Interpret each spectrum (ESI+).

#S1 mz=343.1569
105.0353 (int. 29) C7H5O+
117.0885 (int. 8)
163.0753 (int. 100) C10H11O2+
164.0774 (int. 10)
215.0806 (int. 6)
308.2286 (int. 8)
324.2209 (int. 6)
341.1816 (int. 5)
341.2286 (int. 8)
341.2776 (int. 8)
341.3142 (int. 8)
341.3511 (int. 6)
343.1526 (int. 4) precursor
Annotation?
[M+H]+ of C20H22O5; probably Di(propylene glycol) dibenzoate, CC(COCC(C)OC(=O)c1ccccc1)OC(=O)c1ccccc1 or a near isomer. Class: Benzene and substituted derivatives. This scan alone may not settle the call. tR 511 s.
Chance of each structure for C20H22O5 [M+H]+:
  Di(propylene glycol) dibenzoate, CC(COCC(C)OC(=O)c1ccccc1)OC(=O)c1ccccc1 0.40
  2-(2-benzoyloxypropoxy)propyl benzoate, CC(COC(=O)c1ccccc1)OCC(C)OC(=O)c1ccccc1 0.11
  2-(1-benzoyloxypropan-2-yloxy)propyl benzoate, CC(COC(=O)c1ccccc1)OC(C)COC(=O)c1ccccc1 0.05
  3-(3-benzoyloxypropoxy)propyl benzoate, O=C(OCCCOCCCOC(=O)c1ccccc1)c1ccccc1 0.05
  other 0.39

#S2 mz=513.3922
163.1573 (int. 13)
189.1610 (int. 28)
191.1796 (int. 39) C14H23+
201.1566 (int. 16)
202.1684 (int. 15)
203.1795 (int. 74) C15H23+
204.1874 (int. 16)
217.1965 (int. 14) C16H25+
263.2033 (int. 30) C17H27O2+
453.3813 (int. 41)
454.3770 (int. 16)
511.3298 (int. 13)
511.3945 (int. 21)
513.3930 (int. 100) precursor
What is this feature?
Ion formula probably C33H53O4+. tR 482 s.

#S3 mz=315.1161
105.0383 (int. 13)
149.0150 (int. 8)
149.0355 (int. 7)
149.0599 (int. 100) C9H9O2+
150.0106 (int. 12)
150.0568 (int. 18)
157.1247 (int. 9)
260.1839 (int. 7)
277.1874 (int. 12)
313.1755 (int. 10)
313.2529 (int. 10)
313.3333 (int. 7)
What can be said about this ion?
Ion formula probably C16H20NaO5+. This scan alone may not settle the call. tR 494 s.
Chance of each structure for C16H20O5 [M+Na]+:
  2-[2-(2-prop-2-ynoxyethoxy)ethoxy]ethyl benzoate, C#CCOCCOCCOCCOC(=O)c1ccccc1 0.27
  other 0.73

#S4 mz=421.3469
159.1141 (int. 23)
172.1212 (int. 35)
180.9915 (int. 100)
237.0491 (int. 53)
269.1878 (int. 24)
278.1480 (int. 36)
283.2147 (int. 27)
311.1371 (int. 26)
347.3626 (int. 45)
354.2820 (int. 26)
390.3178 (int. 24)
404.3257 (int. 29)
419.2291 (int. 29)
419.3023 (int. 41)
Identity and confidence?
Ion formula probably C28H46NaO+. This ion alone may not settle the call. Much of the strong signal is not assigned to this ion. tR 490 s.

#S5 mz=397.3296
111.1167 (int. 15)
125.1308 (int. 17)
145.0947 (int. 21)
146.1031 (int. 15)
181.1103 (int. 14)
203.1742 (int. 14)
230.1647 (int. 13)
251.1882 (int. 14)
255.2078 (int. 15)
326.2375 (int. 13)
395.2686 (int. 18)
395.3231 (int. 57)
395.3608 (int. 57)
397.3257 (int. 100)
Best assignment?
By mass alone: 125.1308 C9H17+, 111.1167 C8H15+. No formula scored well. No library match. tR 482 s.

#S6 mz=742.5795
175.1436 (int. 9)
250.2582 (int. 16)
262.2526 (int. 100) C18H32N+
263.2608 (int. 11)
280.2668 (int. 8) C18H34NO+
300.2696 (int. 10) C21H34N+
367.2684 (int. 8) C18H39O7+
544.5123 (int. 8) C36H66NO2+
562.5177 (int. 28) C36H68NO3+
563.5219 (int. 17) C40H67O+
724.5346 (int. 30)
724.5809 (int. 53)
725.5695 (int. 20)
739.5171 (int. 15)
Best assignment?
Likely formula C42H79NO9 ([M+H]+, ion C42H80NO9+). Class: Sphingolipids. tR 538 s.

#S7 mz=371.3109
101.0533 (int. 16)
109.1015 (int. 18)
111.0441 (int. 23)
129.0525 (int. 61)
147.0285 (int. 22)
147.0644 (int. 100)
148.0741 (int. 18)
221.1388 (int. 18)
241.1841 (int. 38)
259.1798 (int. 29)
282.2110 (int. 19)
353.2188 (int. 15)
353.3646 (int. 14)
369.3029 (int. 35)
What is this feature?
Ion formula probably C22H43O4+. This scan alone may not settle the call. Much of the strong signal is not assigned to this ion. tR 501 s.

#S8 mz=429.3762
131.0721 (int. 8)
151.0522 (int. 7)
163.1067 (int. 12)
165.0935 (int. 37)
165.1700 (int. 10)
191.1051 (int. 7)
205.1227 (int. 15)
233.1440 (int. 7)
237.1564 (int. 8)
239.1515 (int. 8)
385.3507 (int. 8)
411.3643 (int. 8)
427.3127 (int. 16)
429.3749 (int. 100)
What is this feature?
Ion formula probably C29H49O2+. This scan alone may not settle the call. tR 546 s.

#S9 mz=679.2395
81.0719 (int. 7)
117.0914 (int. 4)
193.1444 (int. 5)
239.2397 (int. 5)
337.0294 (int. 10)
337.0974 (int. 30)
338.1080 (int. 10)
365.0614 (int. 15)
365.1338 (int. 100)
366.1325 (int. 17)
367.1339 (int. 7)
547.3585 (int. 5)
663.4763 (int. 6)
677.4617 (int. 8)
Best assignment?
Tentative formulas, best first: C29H43O18+ (score 0.27, explains 80%); C36H39O13+ (score 0.12, explains 77%). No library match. tR 528 s.

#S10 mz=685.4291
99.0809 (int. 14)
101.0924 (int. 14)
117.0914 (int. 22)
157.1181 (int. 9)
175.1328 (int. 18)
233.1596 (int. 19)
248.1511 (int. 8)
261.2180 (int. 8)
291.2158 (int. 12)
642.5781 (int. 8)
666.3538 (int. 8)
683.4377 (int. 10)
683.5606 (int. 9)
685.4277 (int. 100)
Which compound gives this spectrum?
Ion formula probably C42H63NaO4P+. This ion alone may not settle the call. tR 520 s.

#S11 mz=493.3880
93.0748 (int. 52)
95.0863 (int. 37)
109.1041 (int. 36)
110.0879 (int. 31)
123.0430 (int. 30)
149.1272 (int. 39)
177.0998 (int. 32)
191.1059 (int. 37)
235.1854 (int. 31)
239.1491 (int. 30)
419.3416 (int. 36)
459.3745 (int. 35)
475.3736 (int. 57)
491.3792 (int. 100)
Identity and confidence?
By mass alone: 149.1272 C6H17N2O2+, 95.0863 C7H11+. No formula scored well. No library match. tR 498 s.

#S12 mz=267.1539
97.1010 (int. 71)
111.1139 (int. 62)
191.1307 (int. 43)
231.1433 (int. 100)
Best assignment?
Ion formula probably C13H24NaO4+. This scan alone may not settle the call. tR 489 s.

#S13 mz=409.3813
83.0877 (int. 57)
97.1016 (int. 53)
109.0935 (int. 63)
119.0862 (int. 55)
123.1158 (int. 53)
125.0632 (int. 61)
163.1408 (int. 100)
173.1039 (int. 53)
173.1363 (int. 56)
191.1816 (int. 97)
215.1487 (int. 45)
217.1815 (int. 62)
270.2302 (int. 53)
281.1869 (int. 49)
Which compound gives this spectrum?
By mass alone: 119.0862 C9H11+, 97.1016 C7H13+. No formula scored well. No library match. tR 505 s.

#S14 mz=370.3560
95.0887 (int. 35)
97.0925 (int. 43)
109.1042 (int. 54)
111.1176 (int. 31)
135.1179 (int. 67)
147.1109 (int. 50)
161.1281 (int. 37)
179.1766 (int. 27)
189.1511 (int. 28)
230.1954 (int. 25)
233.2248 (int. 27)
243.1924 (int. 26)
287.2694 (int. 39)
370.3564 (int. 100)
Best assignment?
By mass alone: 135.1179 C10H15+, 111.1176 C8H15+. No formula scored well. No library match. tR 575 s.

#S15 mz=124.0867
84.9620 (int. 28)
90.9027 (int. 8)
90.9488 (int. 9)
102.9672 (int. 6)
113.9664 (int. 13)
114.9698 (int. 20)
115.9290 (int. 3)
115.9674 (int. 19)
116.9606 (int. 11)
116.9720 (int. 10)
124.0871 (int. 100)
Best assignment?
Ion formula probably C6H10N3+. This scan alone may not settle the call. tR 599 s.

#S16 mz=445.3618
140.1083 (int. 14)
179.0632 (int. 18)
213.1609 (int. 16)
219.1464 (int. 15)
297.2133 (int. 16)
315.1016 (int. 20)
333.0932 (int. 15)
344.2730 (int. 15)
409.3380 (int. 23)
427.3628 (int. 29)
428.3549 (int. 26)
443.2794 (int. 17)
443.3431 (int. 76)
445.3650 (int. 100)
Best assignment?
Ion formula probably C29H49O3+. This scan alone may not settle the call. tR 466 s.

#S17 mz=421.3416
109.1009 (int. 22) C8H13+
165.1262 (int. 10) C11H17O+
175.1479 (int. 19) C13H19+
180.9794 (int. 11)
205.1961 (int. 14) C15H25+
216.1880 (int. 11)
217.1576 (int. 100) C15H21O+
219.1446 (int. 10)
256.2333 (int. 13)
257.1836 (int. 11)
319.2349 (int. 15)
327.2562 (int. 10)
349.1765 (int. 11)
367.1779 (int. 15)
What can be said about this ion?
Ion formula probably C30H45O+. This scan alone may not settle the call. tR 522 s.

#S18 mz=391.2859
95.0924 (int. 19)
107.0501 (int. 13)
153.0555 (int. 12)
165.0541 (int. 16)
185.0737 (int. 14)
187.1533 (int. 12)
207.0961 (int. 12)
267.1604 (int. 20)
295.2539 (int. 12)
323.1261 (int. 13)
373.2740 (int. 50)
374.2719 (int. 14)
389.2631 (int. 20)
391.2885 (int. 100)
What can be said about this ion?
Ion formula probably C24H39O4+. This scan alone may not settle the call. tR 483 s.

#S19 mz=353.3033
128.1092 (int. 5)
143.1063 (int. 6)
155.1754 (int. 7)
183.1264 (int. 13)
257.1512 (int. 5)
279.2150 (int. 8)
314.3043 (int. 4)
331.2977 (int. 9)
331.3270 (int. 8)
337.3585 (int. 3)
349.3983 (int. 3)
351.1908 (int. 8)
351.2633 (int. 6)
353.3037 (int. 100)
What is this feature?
Ion formula probably C22H41O3+. This scan alone may not settle the call. tR 481 s.

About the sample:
Species: Homo sapiens
Acquired on: maXis
Run details: material: skin swab; method: reverse phase C18, positive ESI, maXis II; clinical group: deceased; extract: 80% methanol; treatment: decomposition of donor body outdoors
Title: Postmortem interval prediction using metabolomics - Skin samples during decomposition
